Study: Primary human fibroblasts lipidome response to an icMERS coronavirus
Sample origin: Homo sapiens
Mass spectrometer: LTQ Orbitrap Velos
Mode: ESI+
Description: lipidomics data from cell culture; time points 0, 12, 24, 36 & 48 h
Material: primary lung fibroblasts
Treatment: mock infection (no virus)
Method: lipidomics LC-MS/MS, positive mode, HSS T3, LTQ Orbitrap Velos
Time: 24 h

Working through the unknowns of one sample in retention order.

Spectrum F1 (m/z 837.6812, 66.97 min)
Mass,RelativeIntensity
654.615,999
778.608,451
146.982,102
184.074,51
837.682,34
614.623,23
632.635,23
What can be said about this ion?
Likely the lipid SM 42:1;O2 (C47H95N2O6P, [M+Na]+). Confidence 0.83.
Peak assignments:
- 837.682: C47H95N2NaO6P+ (precursor)
- 778.608: C44H86NNaO6P+ loss of C3H9N
- 146.982: C2H5NaO4P+

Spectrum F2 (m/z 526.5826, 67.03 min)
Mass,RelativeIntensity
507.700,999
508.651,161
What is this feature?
Reads as inorganic or metal-containing ion. Confidence 0.80.

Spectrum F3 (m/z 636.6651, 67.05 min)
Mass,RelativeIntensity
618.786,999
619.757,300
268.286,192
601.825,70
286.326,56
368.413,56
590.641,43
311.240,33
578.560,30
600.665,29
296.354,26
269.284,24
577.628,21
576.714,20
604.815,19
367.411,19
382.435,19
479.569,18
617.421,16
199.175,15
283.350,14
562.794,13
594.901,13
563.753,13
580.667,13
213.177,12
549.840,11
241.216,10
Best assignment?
Ion formula probably C42H86NO2+. Some main peaks are unassigned, so the spectrum may be mixed.

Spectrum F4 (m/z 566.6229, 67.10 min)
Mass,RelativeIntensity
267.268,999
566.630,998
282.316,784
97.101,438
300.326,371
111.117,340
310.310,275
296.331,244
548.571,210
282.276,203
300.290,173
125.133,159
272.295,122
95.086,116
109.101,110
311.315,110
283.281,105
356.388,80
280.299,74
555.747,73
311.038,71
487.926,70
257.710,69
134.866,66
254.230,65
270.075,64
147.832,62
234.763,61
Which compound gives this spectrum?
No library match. Ranked ion formulas (unconfirmed): C38H80NO+ (score 0.81, explains 73%). Top candidate: [M+H]+ of C38H79NO. Under C38H80NO+: peaks explained: 356.388 C23H50NO+, 300.326 C19H42NO+, 296.331 C20H42N+, 282.316 C19H40N+, 280.299 C19H38N+, 272.295 C17H38NO+, 267.268 C18H35O+, 125.133 C9H17+, 111.117 C8H15+, 109.101 C8H13+, 97.101 C7H13+, 95.086 C7H11+.

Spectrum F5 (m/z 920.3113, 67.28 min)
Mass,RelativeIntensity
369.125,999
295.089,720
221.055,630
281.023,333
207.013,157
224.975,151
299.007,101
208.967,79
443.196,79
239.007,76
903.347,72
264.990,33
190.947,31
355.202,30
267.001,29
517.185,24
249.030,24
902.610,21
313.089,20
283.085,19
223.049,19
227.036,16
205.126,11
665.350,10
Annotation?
Reads as siloxane background ion. A better scan would help confirm this. Confidence 0.93.

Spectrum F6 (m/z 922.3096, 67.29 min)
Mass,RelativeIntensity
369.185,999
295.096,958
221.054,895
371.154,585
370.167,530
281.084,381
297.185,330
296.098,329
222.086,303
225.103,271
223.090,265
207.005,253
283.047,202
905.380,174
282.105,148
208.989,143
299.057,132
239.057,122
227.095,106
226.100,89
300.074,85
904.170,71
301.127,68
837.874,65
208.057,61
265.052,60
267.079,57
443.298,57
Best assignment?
Reads as siloxane background ion. A better scan would help confirm this. Confidence 0.93.

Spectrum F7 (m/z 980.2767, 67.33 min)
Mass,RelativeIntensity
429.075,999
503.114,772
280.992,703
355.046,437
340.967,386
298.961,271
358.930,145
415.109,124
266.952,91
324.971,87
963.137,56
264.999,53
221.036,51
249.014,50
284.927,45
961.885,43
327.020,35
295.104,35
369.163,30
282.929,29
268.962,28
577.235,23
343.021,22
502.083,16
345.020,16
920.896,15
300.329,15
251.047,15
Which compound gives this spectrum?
Reads as siloxane background ion. A better scan would help confirm this. Confidence 0.93.

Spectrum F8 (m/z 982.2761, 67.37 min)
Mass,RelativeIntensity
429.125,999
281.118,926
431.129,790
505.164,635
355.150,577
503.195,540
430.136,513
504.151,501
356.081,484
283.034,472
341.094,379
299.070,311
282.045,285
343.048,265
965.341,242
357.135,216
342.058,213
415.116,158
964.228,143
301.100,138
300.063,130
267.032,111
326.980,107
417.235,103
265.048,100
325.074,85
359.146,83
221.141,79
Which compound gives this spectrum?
Reads as siloxane background ion. A better scan would help confirm this. Confidence 0.93.

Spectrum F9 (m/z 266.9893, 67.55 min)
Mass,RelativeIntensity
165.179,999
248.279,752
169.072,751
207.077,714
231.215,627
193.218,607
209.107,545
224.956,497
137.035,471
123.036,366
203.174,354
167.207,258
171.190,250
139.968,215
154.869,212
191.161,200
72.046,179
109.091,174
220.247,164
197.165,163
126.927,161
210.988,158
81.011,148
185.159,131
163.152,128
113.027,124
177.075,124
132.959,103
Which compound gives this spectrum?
Reads as inorganic or metal-containing ion. A better scan would help confirm this. Confidence 0.78.

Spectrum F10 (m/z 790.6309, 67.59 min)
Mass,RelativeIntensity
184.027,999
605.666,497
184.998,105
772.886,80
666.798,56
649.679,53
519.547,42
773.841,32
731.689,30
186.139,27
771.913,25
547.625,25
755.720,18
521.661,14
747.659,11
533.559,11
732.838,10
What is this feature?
Ion formula probably C44H89NO8P+. A better scan would help confirm this.

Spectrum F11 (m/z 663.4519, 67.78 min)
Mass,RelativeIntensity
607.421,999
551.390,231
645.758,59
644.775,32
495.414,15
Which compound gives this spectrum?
Ion formula C42H64O4P+; adduct and structure open. A better scan would help confirm this. Some main peaks are unassigned, so the spectrum may be mixed.

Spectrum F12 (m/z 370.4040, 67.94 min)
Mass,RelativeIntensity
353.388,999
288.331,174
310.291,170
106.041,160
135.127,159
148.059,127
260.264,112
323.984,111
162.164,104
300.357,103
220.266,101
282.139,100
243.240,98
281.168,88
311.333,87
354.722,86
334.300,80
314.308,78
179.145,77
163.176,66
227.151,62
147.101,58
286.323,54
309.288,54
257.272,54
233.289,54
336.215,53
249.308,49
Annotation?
Ion formula probably C24H52NO+. A better scan would help confirm this. Some main peaks are unassigned, so the spectrum may be mixed.

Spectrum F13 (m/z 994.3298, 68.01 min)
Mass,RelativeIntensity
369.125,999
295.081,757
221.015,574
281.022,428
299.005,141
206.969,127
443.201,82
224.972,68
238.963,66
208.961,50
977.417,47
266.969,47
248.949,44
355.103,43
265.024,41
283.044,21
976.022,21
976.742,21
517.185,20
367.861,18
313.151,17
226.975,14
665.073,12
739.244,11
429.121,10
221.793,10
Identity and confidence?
Reads as siloxane background ion. A better scan would help confirm this. Confidence 0.93.

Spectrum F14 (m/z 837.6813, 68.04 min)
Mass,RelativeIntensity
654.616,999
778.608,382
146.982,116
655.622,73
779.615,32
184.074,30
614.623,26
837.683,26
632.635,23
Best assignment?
Likely the lipid SM 42:1;O2 (C47H95N2O6P, [M+Na]+). Confidence 0.82.
Peak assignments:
- 837.683: C47H95N2NaO6P+ (precursor)
- 778.608: C44H86NNaO6P+ loss of C3H9N
- 146.982: C2H5NaO4P+

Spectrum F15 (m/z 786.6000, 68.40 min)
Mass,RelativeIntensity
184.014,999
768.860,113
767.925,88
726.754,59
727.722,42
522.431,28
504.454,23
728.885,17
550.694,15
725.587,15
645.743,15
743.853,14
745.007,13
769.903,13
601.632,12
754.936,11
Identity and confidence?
Ion formula probably C44H85NO8P+. A better scan would help confirm this.
